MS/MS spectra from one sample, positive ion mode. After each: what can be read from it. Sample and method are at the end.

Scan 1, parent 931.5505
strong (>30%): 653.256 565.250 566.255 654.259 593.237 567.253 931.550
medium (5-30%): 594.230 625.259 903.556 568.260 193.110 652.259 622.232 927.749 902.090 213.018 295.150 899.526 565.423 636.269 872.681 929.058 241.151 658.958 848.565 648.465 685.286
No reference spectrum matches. No formula scored well. Neutral losses: CO to 903.556, CH4O to 899.526. RT = 11.3 min

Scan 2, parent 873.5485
strong (>30%): 595.257 [C34H35N4O6+] 535.234 [C32H31N4O4+] 873.552 [C54H73N4O6+ (precursor)] 594.251 [C34H34N4O6+•]
medium (5-30%): 596.256 845.965 735.522 592.271 [C37H38NO6+] 472.387 392.894 763.864 855.633 536.240 593.279 [C35H37N4O5+] 610.463 269.115 [C12H17N2O5+] 835.043 811.041 829.716 375.001 596.315 317.153 [C22H21O2+] 595.016 537.194 597.235 451.231 533.265 [C31H37N2O6+] 413.369
Best ion formula, uncertain: C54H73N4O6+. Likely class: Tetrapyrroles and derivatives. RT = 11.4 min.
Candidates for C54H72N4O6 [M+H]+, with the chance of each: 20% CCC1=C(C)c2cc3[nH]c(cc4nc(c5c6[nH]c(cc1n2)c(C)c6C(=O)C5C(=O)OC)C(CCC(=O)OCC=C(C)CCCC(C)CCCC(C)CCCC(C)C)C4C)c(C)c3C=O | 5% CCC1=C(C)C2=CC3=NC(=C(C)C3=CO)C=C3N=C(C4=c5[nH]c(c(C)c5C(=O)C4C(=O)OC)=CC1=N2)C(CCC(=O)OCC=C(C)CCCC(C)CCCC(C)CCCC(C)C)C3C | 4% CCC1=C(C)c2cc3nc(cc4[nH]c(c5c6[nH]c(cc1n2)c(C)c6C(O)=C5C(=O)OC)C(CCC(=O)OCC=C(C)CCCC(C)CCCC(C)CCCC(C)C)C4C)C(C)=C3C=O | 4% CCC1=C(C)c2cc3[nH]c(cc4nc(c5c6[nH]c(cc1n2)c(C)c6C(O)=C5C(=O)OC)C(CCC(=O)OCC=C(C)CCCC(C)CCCC(C)CCCC(C)C)C4C)c(C)c3C=O | 67% other

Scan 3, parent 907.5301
strong (>30%): 553.217 629.234 [C35H34N4NaO6+]
medium (5-30%): 907.530 [C55H72N4NaO6+ (precursor)] 554.224 [C30H33N3NaO6+] 630.242 [C35H35N4NaO6+•] 597.211 [C34H30N4NaO5+] 555.229 598.206
weak (<5%): 556.224 631.243 525.227 454.238 837.617 585.249 629.391 554.314 628.223 822.636 355.195 458.240 726.839 600.361 214.026 440.966 553.315 615.009 744.585 244.943
Best ion formula, uncertain: C55H72N4NaO6+. RT = 11.5 min.
Candidates for C55H72N4O6 [M+Na]+, with the chance of each: 12% Pheophytin-b, C=Cc1c(C)c2cc3nc(c4c5[nH]c(cc6nc(cc1[nH]2)C(C=O)=C6CC)c(C)c5C(=O)C4C(=O)OC)C(CCC(=O)OCC=C(C)CCCC(C)CCCC(C)CCCC(C)C)C3C | 88% other

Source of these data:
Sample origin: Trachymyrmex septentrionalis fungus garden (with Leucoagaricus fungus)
Mass spectrometer: maXis
Setting: Florida (colony collection site)
Latitude and longitude as deposited: 30.34 N, 84.25 W
Method: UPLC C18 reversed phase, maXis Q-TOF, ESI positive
Health: healthy
Extract: dichloromethane-methanol 2:1
Material: fungus garden
Data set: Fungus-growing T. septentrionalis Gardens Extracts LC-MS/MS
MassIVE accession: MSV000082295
